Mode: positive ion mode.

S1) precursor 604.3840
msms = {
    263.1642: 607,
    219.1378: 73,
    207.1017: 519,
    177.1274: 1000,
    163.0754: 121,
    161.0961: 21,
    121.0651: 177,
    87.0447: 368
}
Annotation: Likely Cc1cc(CCC(=O)OCCOCCOCCOC(=O)CCc2cc(C)c(O)c(C(C)(C)C)c2)cc(C(C)(C)C)c1O (C34H50O8, [M+NH4]+). Likely class: Benzene and substituted derivatives. Estimated probability 0.85. Observed at 10.7 min.
Annotated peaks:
- 87.0447 C4H7O2+
- 121.0651 C8H9O+
- 163.0754 C10H11O2+
- 177.1274 C12H17O+
- 207.1017 C12H15O3+
- 219.1378 C14H19O2+
- 263.1642 C16H23O3+
Possible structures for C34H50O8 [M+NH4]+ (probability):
- Cc1cc(CCC(=O)OCCOCCOCCOC(=O)CCc2cc(C)c(O)c(C(C)(C)C)c2)cc(C(C)(C)C)c1O: 0.85
- none of these: 0.15

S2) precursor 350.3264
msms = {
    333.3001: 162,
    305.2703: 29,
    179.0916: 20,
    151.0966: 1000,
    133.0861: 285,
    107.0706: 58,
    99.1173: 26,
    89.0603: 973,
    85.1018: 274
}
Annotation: [M+NH4]+ of C19H40O4; a weak lead is 2-[2-(2-tridecoxyethoxy)ethoxy]ethanol, CCCCCCCCCCCCCOCCOCCOCCO or something close to it. Likely class: Organooxygen compounds. Estimated probability 0.57. Observed at 11.0 min.
Annotated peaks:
- 85.1018 C6H13+
- 107.0706 C4H11O3+
- 151.0966 C6H15O4+
- 333.3001 C19H41O4+
Possible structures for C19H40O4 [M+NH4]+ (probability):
- 2-[2-(2-tridecoxyethoxy)ethoxy]ethanol, CCCCCCCCCCCCCOCCOCCOCCO: 0.57
- none of these: 0.43

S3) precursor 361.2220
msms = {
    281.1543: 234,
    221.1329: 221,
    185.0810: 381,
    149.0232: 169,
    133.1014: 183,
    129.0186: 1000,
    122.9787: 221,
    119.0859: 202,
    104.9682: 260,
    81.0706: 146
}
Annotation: [M+H]+ of C18H32O7; best candidate, uncertain: Tributyl citrate, CCCCOC(=O)CC(O)(CC(=O)OCCCC)C(=O)OCCCC. Likely class: Carboxylic acids and derivatives. Estimated probability 0.61. Observed at 10.8 min.
Annotated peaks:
- 81.0706 C6H9+
- 119.0859 C9H11+
- 129.0186 C5H5O4+
- 133.1014 C10H13+
- 149.0232 C8H5O3+
- 185.0810 C9H13O4+
Possible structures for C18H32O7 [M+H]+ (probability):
- Tributyl citrate, CCCCOC(=O)CC(O)(CC(=O)OCCCC)C(=O)OCCCC: 0.61
- manadoperoxide D, COC(=O)CC1OOC(CCCC(O)C=C(C)C(C)O)(OC)CC1C: 0.06
- none of these: 0.33

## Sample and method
Source given for the study: environmental samples
Instrument: Q Exactive
Study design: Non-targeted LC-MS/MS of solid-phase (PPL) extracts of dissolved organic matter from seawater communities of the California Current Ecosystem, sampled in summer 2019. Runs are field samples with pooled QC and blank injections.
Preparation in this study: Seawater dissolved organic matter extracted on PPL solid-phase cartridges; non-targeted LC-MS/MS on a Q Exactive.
Extract: PPL solid-phase extraction
Setting: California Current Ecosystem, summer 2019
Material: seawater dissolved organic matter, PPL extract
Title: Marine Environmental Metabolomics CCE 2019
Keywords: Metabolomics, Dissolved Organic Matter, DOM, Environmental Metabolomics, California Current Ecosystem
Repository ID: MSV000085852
